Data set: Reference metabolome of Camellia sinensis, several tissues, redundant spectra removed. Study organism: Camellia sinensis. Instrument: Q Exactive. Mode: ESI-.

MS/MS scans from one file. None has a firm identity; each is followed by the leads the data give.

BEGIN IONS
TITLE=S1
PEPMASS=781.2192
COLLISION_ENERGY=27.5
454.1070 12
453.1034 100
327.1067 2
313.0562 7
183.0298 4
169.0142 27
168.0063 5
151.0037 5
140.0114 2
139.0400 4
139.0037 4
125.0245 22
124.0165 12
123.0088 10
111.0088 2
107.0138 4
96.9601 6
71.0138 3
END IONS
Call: Tentative composition C35H41O20-.
Peak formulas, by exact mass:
  m/z 124.0165 C6H4O3-•
  m/z 125.0245 C6H5O3-
  m/z 139.0400 C7H7O3-
  m/z 169.0142 C7H5O5-
  m/z 183.0298 C8H7O5-
  m/z 313.0562 C13H13O9-
  m/z 453.1034 C20H21O12-

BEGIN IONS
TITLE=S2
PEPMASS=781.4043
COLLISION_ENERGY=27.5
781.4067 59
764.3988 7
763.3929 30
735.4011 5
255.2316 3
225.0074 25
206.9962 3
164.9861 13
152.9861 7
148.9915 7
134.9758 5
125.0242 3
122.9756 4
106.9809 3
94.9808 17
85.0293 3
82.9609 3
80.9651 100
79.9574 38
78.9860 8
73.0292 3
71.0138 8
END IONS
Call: Tentative composition C37H65O15S-.
Peak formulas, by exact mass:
  m/z 71.0138 C3H3O2-
  m/z 78.9860 CH3O2S-
  m/z 80.9651 HO3S-
  m/z 94.9808 CH3O3S-
  m/z 122.9756 C2H3O4S-
  m/z 134.9758 C3H3O4S-
  m/z 148.9915 C4H5O4S-
  m/z 152.9861 C3H5O5S-
  m/z 164.9861 C4H5O5S-
  m/z 225.0074 C6H9O7S-
  m/z 735.4011 C36H63O13S- loss of CH2O2
  m/z 781.4067 C37H65O15S- precursor

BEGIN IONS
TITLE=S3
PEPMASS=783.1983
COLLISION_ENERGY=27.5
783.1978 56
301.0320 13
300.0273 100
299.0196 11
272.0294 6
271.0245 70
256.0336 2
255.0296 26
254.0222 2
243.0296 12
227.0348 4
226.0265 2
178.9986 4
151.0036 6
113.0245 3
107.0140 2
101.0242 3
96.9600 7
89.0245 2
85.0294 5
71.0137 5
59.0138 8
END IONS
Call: C34H39O21-; most likely C34H40O21 as [M-H]-. No structure assigned.
Peak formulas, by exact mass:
  m/z 59.0138 C2H3O2-
  m/z 71.0137 C3H3O2-
  m/z 85.0294 C4H5O2-
  m/z 243.0296 C13H7O5-
  m/z 300.0273 C15H8O7-•
  m/z 783.1978 C34H39O21- precursor
